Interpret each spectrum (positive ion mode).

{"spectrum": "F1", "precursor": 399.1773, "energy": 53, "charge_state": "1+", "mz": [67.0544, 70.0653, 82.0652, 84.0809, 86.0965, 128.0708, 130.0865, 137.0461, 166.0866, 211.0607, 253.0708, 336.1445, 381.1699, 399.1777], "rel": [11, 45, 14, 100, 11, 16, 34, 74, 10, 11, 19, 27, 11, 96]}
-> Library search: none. No formula scored well. By mass alone: 166.0866 C9H12NO2+, 137.0461 C5H5N4O+, 130.0865 C6H12NO2+, 128.0708 C6H10NO2+, 86.0965 C5H12N+, 84.0809 C5H10N+, 82.0652 C5H8N+, 70.0653 C4H8N+, 67.0544 C5H7+. Elutes at 11.0 min.

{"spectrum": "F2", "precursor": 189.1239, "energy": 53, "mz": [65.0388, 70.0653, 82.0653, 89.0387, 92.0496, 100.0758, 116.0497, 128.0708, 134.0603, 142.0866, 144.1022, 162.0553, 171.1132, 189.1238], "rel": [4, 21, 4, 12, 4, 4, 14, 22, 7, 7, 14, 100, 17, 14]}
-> Ion formula probably C8H17N2O3+. Much of the strong signal is not assigned to this ion. Elutes at 11.0 min.

{"spectrum": "F3", "precursor": 182.0928, "energy": 53, "mz": [67.0544, 68.0497, 70.0653, 87.0442, 88.0475, 94.0653, 96.0445, 97.0478, 109.0762, 136.0869, 154.0978, 182.0934], "rel": [6, 3, 3, 83, 3, 8, 100, 6, 12, 5, 9, 22], "annotation": ["C5H7+", "", "", "C4H7O2+ loss of C4H5N3", "", "C6H8N+ loss of C2H4N2O2", "C5H6NO+ loss of C3H6N2O", "", "C6H9N2+ loss of C2H3NO2", "C7H10N3+ loss of CH2O2", "C7H12N3O+ loss of CO", "precursor"]}
-> Ion formula probably C8H12N3O2+. (p = 0.86) The spectrum may be mixed. Elutes at 10.9 min.

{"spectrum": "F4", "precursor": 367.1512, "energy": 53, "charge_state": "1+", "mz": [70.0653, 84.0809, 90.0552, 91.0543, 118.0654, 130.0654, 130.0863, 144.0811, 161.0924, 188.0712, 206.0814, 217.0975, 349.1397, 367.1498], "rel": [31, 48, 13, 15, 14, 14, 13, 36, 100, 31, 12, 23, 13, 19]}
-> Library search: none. Candidate ion formulas, none certain: C17H23N2O7+ 0.57. The first would be C17H22N2O7 as [M+H]+. Under C17H23N2O7+: fragments: 349.1397 C17H21N2O6+, 217.0975 C12H13N2O2+, 206.0814 C11H12NO3+, 188.0712 C11H10NO2+, 161.0924 C6H13N2O3+, 144.0811 C10H10N+, 130.0863 C6H12NO2+, 130.0654 C9H8N+, 118.0654 C8H8N+, 91.0543 C7H7+, 90.0552 C3H8NO2+, 84.0809 C5H10N+, 70.0653 C4H8N+. Precursor loses H2O to 349.1397. Elutes at 10.9 min.

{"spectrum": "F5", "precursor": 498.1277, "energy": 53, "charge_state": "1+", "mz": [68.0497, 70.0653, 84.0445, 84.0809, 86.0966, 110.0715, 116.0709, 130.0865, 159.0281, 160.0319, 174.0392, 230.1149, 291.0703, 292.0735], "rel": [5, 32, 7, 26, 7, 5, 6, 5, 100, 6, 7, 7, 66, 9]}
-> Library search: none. No formula scored well. By mass alone: 116.0709 C5H10NO2+, 110.0715 C5H8N3+, 86.0966 C5H12N+, 84.0809 C5H10N+, 84.0445 C4H6NO+, 70.0653 C4H8N+. Elutes at 10.8 min.

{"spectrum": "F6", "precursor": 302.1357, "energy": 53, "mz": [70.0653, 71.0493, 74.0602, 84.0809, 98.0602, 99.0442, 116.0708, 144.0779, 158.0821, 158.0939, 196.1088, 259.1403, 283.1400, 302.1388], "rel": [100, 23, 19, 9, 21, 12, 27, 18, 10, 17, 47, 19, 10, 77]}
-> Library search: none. Candidate ion formulas, none certain: C12H20N3O6+ 0.81. The first would be C12H19N3O6 as [M+H]+. Under C12H20N3O6+: fragment formulas: 196.1088 C9H14N3O2+, 158.0821 C7H12NO3+, 116.0708 C5H10NO2+, 99.0442 C5H7O2+, 98.0602 C5H8NO+, 84.0809 C5H10N+, 74.0602 C3H8NO+, 71.0493 C4H7O+, 70.0653 C4H8N+. Elutes at 11.0 min.

{"spectrum": "F7", "precursor": 360.1664, "energy": 53, "charge_state": "1+", "mz": [65.0389, 70.0653, 81.0337, 82.0653, 84.0809, 86.0966, 95.0494, 100.0758, 116.0709, 121.0287, 162.0918, 175.1197, 342.1572, 360.1654], "rel": [9, 92, 9, 8, 24, 11, 8, 27, 6, 12, 29, 7, 8, 100], "annotation": ["C5H5+", "C4H8N+", "C5H5O+", "C5H8N+", "C5H10N+", "C5H12N+", "C6H7O+", "C5H10NO+", "C5H10NO2+", "C7H5O2+", "C10H12NO+", "", "", "precursor"]}
-> Ion formula probably C16H26NO8+. (p = 0.63). Elutes at 10.9 min.

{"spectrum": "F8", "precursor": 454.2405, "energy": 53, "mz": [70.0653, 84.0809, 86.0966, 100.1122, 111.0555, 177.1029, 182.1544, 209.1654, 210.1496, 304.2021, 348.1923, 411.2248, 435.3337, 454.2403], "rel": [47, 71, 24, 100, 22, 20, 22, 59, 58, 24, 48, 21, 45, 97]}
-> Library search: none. No formula scored well. By mass alone: 111.0555 C5H7N2O+, 100.1122 C6H14N+, 86.0966 C5H12N+, 84.0809 C5H10N+, 70.0653 C4H8N+. The spectrum may be mixed. Elutes at 10.9 min.

{"spectrum": "F9", "precursor": 218.1028, "energy": 53, "charge_state": "1+", "mz": [70.0653, 74.0602, 82.0652, 84.0809, 86.0602, 94.0653, 144.0811, 145.0847, 154.0866, 172.0974, 182.0816, 199.1092, 200.0925, 218.1036], "rel": [13, 9, 8, 11, 7, 8, 47, 6, 14, 20, 7, 7, 35, 100], "annotation": ["C4H8N+", "C3H8NO+", "C5H8N+", "C5H10N+", "C4H8NO+", "C6H8N+", "", "", "C8H12NO2+ loss of CH2O2 + H2O", "C8H14NO3+ loss of CH2O2", "C9H12NO3+ loss of 2 H2O", "", "C9H14NO4+ loss of H2O", "precursor"]}
-> The ion is C9H16NO5+. (p = 0.99). Elutes at 10.9 min.

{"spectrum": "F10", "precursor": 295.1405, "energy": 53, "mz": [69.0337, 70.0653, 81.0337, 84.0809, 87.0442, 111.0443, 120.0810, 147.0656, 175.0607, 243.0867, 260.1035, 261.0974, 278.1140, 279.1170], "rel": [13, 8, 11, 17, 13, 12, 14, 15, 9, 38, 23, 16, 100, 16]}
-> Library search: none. No formula scored well. Precursor loses NH3 to 278.1140, H2O + NH3 to 260.1035. By mass alone: 147.0656 C6H11O4+, 120.0810 C8H10N+, 111.0443 C6H7O2+, 87.0442 C4H7O2+, 84.0809 C5H10N+, 81.0337 C5H5O+, 70.0653 C4H8N+, 69.0337 C4H5O+. Elutes at 10.9 min.

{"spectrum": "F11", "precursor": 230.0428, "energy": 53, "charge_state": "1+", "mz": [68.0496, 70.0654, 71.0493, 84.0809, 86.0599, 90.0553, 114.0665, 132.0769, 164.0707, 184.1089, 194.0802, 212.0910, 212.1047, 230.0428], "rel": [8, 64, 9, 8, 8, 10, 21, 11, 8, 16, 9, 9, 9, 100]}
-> The ion is C10H9NNaO4+. This ion alone may not settle the call. Elutes at 10.9 min.

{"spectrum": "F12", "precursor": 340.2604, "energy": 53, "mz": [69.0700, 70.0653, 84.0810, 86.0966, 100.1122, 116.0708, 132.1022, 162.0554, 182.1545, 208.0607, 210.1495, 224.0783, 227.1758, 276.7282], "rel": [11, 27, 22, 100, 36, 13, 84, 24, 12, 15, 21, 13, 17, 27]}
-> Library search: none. Candidate ion formulas, none certain: C18H34N3O3+ 0.41. By mass alone: 132.1022 C6H14NO2+, 116.0708 C5H10NO2+, 100.1122 C6H14N+, 86.0966 C5H12N+, 84.0810 C5H10N+, 70.0653 C4H8N+, 69.0700 C5H9+. The spectrum may be mixed. Elutes at 10.9 min.

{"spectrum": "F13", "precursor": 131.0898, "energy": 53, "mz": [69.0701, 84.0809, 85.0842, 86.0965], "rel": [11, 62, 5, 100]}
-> Likely formula C6H11NO2 ([M+H]+, ion C6H12NO2+). Class: Carboxylic acids and derivatives. The selected precursor is its M+1 isotope peak. (p = 0.93). Elutes at 10.9 min.

{"spectrum": "F14", "precursor": 132.1021, "energy": 53, "charge_state": "1+", "mz": [69.0701, 86.0966, 87.0999], "rel": [11, 100, 7], "annotation": ["C5H9+ loss of CH5NO2", "C5H12N+ loss of CH2O2", ""]}
-> Likely Isoleucine, CCC(C)C(N)C(=O)O or a close isomer (C6H13NO2, [M+H]+). Class: Carboxylic acids and derivatives. (p = 0.83). Elutes at 11.0 min.
Structure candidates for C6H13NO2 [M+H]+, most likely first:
  Isoleucine, CCC(C)C(N)C(=O)O, p=83%
  none of these, p=17%

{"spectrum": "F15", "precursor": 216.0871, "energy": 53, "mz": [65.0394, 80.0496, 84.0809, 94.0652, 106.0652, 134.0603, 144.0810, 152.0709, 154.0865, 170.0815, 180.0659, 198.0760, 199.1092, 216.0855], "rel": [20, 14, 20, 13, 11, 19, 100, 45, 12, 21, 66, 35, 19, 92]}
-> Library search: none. No formula scored well. Precursor loses H2O to 198.0760, 2 H2O to 180.0659, CH2O2 to 170.0815, CH2O2 + H2O to 152.0709. By mass alone: 170.0815 C8H12NO3+, 154.0865 C8H12NO2+, 152.0709 C8H10NO2+, 106.0652 C7H8N+, 94.0652 C6H8N+, 84.0809 C5H10N+, 80.0496 C5H6N+. Elutes at 10.9 min.

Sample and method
Source given for the study: Mus musculus
Acquired on: Thermo Q Exactive Orbitrap
Sample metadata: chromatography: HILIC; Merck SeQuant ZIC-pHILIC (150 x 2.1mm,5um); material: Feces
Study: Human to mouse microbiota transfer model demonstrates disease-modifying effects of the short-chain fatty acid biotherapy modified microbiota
